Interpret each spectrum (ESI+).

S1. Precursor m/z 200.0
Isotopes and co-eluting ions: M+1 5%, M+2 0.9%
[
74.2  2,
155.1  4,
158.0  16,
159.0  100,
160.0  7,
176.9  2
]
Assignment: Likely inorganic or metal-containing ion. A better scan would help confirm this. RT 2.1 min. Collision energy 35.

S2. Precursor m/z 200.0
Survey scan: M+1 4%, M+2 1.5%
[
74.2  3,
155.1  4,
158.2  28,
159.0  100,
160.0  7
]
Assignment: Likely inorganic or metal-containing ion. A better scan would help confirm this. RT 2.1 min. Collision energy 35.

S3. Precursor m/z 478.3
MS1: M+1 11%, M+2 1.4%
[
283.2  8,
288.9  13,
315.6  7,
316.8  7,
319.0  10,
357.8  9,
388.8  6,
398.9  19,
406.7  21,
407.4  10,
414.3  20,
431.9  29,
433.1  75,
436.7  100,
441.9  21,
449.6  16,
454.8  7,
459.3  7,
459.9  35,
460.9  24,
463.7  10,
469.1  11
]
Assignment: Ion formula probably C26H40NO7+. The call may need more than this one scan. RT 2.0 min. Collision energy 35.

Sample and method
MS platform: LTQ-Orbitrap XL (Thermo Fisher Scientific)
Sample: blank or medium control
Data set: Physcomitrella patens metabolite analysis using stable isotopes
